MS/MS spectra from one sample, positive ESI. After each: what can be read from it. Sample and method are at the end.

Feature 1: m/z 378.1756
mz 269.1017 abund 100.0 "C13H17O6+";
mz 185.0808 abund 75.0 "C9H13O4+";
mz 125.0597 abund 23.6 "C7H9O2+";
mz 301.1277 abund 15.0 "C14H21O7+";
mz 105.0335 abund 10.2 "C7H5O+";
mz 160.1121 abund 8.7 "C11H14N+";
mz 127.0389 abund 8.5 "C6H7O3+";
mz 314.1745 abund 7.9;
mz 97.0648 abund 6.7 "C6H9O+";
mz 283.1172 abund 6.2 "C14H19O6+";
mz 318.2058 abund 5.8;
mz 286.1797 abund 5.6;
mz 256.0967 abund 5.3;
mz 191.1304 abund 4.0
ID: Ion formula probably C16H28NO9+. Confidence 0.59. RT = 211 s

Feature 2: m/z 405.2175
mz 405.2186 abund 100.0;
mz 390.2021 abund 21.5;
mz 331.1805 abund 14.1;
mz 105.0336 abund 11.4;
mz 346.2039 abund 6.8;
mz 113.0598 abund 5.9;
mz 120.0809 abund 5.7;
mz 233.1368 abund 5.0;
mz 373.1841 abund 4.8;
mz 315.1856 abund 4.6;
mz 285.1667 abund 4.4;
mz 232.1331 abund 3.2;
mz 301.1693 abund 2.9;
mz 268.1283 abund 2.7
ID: Small ions: 120.0809 C8H10N+, 113.0598 C6H9O2+. RT = 212 s

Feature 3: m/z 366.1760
mz 111.0441 abund 100.0 "C6H7O2+";
mz 97.0648 abund 43.2 "C6H9O+";
mz 141.0546 abund 38.4 "C7H9O3+";
mz 89.0598 abund 23.5 "C4H9O2+";
mz 144.0781 abund 23.4;
mz 117.0546 abund 19.2 "C5H9O3+";
mz 317.1230 abund 16.3 "C14H21O8+";
mz 125.0597 abund 13.7 "C7H9O2+";
mz 127.0390 abund 13.0 "C6H7O3+";
mz 112.0518 abund 12.5;
mz 157.0860 abund 4.8 "C8H13O3+";
mz 101.0597 abund 4.3 "C5H9O2+";
mz 113.0597 abund 3.8;
mz 155.0703 abund 3.7
ID: Ion formula probably C15H28NO9+. Another ion of the same compound would help confirm this. Confidence 0.70. RT = 212 s

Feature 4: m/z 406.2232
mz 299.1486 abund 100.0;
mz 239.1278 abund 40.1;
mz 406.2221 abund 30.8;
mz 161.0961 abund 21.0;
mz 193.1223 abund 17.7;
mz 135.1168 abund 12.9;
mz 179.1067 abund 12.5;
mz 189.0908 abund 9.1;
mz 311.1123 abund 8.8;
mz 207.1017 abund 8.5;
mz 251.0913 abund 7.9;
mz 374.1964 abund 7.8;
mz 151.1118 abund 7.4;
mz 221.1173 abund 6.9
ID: Small ions: 151.1118 C10H15O+, 135.1168 C10H15+. Formula candidates: C22H32NO6+, score 0.30. RT = 212 s

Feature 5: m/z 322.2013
mz 120.0808 abund 100.0 "C8H10N+";
mz 100.1121 abund 48.5 "C6H14N+";
mz 120.0445 abund 30.6 "C7H6NO+";
mz 290.1384 abund 23.9;
mz 215.1280 abund 20.6 "C11H19O4+";
mz 97.0648 abund 14.2 "C6H9O+";
mz 155.1067 abund 13.0 "C9H15O2+";
mz 157.0860 abund 12.9 "C8H13O3+";
mz 143.0703 abund 10.1 "C7H11O3+";
mz 322.1982 abund 9.4 "C18H28NO4+ precursor";
mz 292.1521 abund 7.7;
mz 244.1333 abund 7.7 "C15H18NO2+";
mz 160.1122 abund 7.0 "C11H14N+";
mz 258.1124 abund 6.0
ID: Ion C18H28NO4+, likely [M+H]+ of C18H27NO4; structure open. Confidence 0.83. RT = 214 s

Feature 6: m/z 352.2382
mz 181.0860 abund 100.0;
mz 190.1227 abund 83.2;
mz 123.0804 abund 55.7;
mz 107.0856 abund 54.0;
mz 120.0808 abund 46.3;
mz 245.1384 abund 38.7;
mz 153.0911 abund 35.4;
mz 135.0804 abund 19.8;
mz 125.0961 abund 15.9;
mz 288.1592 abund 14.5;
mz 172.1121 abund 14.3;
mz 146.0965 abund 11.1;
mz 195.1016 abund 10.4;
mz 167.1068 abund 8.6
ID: Small ions: 172.1121 C12H14N+, 146.0965 C10H12N+, 135.0804 C9H11O+, 125.0961 C8H13O+, 123.0804 C8H11O+, 120.0808 C8H10N+, 107.0856 C8H11+. RT = 216 s

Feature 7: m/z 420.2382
mz 299.1487 abund 100.0 "C15H23O6+";
mz 161.0962 abund 49.3 "C11H13O+";
mz 420.2381 abund 47.8 "C23H34NO6+ precursor";
mz 179.1067 abund 34.6 "C11H15O2+";
mz 239.1279 abund 33.0 "C13H19O4+";
mz 221.1174 abund 13.3 "C13H17O3+";
mz 189.0910 abund 11.8 "C12H13O2+";
mz 135.1168 abund 8.3 "C10H15+";
mz 151.1118 abund 5.4 "C10H15O+";
mz 109.1012 abund 5.2 "C8H13+";
mz 207.1017 abund 4.7 "C12H15O3+";
mz 267.1227 abund 3.7;
mz 193.1223 abund 3.4;
mz 133.1011 abund 3.4
ID: Ion formula probably C23H34NO6+. Confidence 0.82. RT = 216 s

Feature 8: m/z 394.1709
mz 172.0730 abund 100.0;
mz 97.0648 abund 57.1 "C6H9O+";
mz 189.0996 abund 32.9;
mz 140.0468 abund 29.4 "C7H8O3+•";
mz 117.0546 abund 22.1 "C5H9O3+";
mz 155.0703 abund 17.9 "C8H11O3+";
mz 112.0519 abund 9.5;
mz 113.0597 abund 9.3 "C6H9O2+";
mz 154.0625 abund 8.0;
mz 127.0390 abund 7.7 "C6H7O3+";
mz 126.0675 abund 7.2;
mz 125.0597 abund 5.0 "C7H9O2+";
mz 127.0753 abund 4.9 "C7H11O2+";
mz 150.0914 abund 4.5 "C9H12NO+"
ID: Ion formula probably C16H28NO10+. Confidence 0.82. RT = 218 s

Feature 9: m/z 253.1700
mz 253.1697 abund 100.0 "C17H21N2+ precursor";
mz 238.1464 abund 28.1 "C16H18N2+•";
mz 223.1375 abund 23.5;
mz 237.1387 abund 18.7 "C16H17N2+";
mz 222.1279 abund 13.5 "C16H16N+";
mz 119.0855 abund 3.0 "C9H11+";
mz 132.0808 abund 2.8 "C9H10N+";
mz 134.0964 abund 2.1 "C9H12N+";
mz 135.0441 abund 1.8;
mz 121.1012 abund 1.6 "C9H13+";
mz 175.0754 abund 1.5;
mz 193.0859 abund 1.3;
mz 147.0806 abund 1.2;
mz 153.0547 abund 1.2
ID: Ion formula probably C17H21N2+. Confidence 0.86. RT = 218 s.
Candidates, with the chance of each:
4,4'-Bis(dimethylamino)benzhydrol, CN(C)c1ccc(C(O)c2ccc(N(C)C)cc2)cc1 as [M+H-H2O]+ 0.30
CN(C)c1ccc(C=C2C=CC(=[N+](C)C)C=C2)cc1 as [M]+ 0.05
none of these 0.65

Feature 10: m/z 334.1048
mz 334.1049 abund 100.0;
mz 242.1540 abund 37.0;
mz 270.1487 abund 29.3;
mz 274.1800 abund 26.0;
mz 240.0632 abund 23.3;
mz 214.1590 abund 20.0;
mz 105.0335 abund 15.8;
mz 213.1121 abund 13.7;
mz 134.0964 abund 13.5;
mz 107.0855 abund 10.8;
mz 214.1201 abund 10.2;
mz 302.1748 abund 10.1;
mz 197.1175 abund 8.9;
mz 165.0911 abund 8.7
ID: The ion is C18H17NNaO4+. Another ion of the same compound would help confirm this. RT = 221 s

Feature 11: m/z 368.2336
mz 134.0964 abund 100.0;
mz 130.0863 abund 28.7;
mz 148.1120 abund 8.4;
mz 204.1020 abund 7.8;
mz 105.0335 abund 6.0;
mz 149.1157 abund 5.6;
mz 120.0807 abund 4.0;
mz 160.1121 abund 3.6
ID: Formula candidates: C22H30N3O2+, score 0.69. The first would be C22H29N3O2 as [M+H]+. Under C22H30N3O2+: fragments: 204.1020 C12H14NO2+, 148.1120 C10H14N+, 134.0964 C9H12N+, 130.0863 C6H12NO2+, 120.0807 C8H10N+, 105.0335 C7H5O+. RT = 223 s

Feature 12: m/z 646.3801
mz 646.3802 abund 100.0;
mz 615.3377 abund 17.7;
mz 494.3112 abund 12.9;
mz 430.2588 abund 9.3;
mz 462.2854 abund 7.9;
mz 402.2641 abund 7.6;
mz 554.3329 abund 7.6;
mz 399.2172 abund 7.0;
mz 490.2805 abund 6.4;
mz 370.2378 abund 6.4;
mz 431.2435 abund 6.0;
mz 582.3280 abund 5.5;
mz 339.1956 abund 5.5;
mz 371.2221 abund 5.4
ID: Precursor loses CH5N to 615.3377. RT = 223 s

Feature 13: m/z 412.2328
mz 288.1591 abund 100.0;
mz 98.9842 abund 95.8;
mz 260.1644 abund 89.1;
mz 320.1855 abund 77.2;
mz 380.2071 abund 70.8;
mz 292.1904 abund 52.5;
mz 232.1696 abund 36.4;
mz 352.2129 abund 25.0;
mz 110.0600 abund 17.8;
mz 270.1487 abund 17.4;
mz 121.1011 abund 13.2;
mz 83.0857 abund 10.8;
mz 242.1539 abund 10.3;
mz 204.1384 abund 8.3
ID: Precursor loses CH4O to 380.2071, C2H4O2 to 352.2129, C6H12O6 to 232.1696. Small ions: 121.1011 C9H13+, 110.0600 C6H8NO+, 83.0857 C6H11+. RT = 223 s

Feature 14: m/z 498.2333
mz 127.0753 abund 100.0 "C7H11O2+";
mz 169.0860 abund 48.1 "C9H13O3+";
mz 117.0546 abund 45.0 "C5H9O3+";
mz 192.1019 abund 40.9 "C11H14NO2+";
mz 218.1176 abund 39.0 "C13H16NO2+";
mz 354.1912 abund 32.8 "C18H28NO6+";
mz 236.1281 abund 27.2 "C13H18NO3+";
mz 108.0807 abund 26.2 "C7H10N+";
mz 252.1229 abund 19.1 "C13H18NO4+";
mz 438.2121 abund 17.8 "C22H32NO8+";
mz 211.0965 abund 16.9 "C11H15O4+";
mz 95.0491 abund 15.6 "C6H7O+";
mz 229.1071 abund 14.6 "C11H17O5+";
mz 179.0703 abund 12.7 "C10H11O3+"
ID: Ion formula probably C24H36NO10+. Confidence 0.68. RT = 224 s

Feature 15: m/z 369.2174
mz 164.1070 abund 100.0 "C10H14NO+";
mz 190.1225 abund 93.5 "C12H16NO+";
mz 208.1331 abund 61.1 "C12H18NO2+";
mz 120.0807 abund 56.4 "C8H10N+";
mz 160.1121 abund 43.3 "C11H14N+";
mz 178.1225 abund 41.2 "C11H16NO+";
mz 134.0963 abund 37.0 "C9H12N+";
mz 146.0963 abund 35.2 "C10H12N+";
mz 158.0964 abund 34.1 "C11H12N+";
mz 162.0913 abund 25.2 "C10H12NO+";
mz 188.1069 abund 24.5 "C12H14NO+";
mz 172.1120 abund 17.7 "C12H14N+";
mz 144.0807 abund 14.1 "C10H10N+";
mz 339.2067 abund 13.8 "C21H27N2O2+"
ID: Ion C22H29N2O3+, likely [M+H]+ of C22H28N2O3; structure open. Confidence 0.83. RT = 224 s

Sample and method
Organism or sample type: Homo sapiens
Mass spectrometer: Q Exactive
Extract: methanol-water (1:1)
Clinical group: no disease reported
Material: tooth powder
Method: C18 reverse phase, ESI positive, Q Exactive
Data set: phase2 1000 teeth
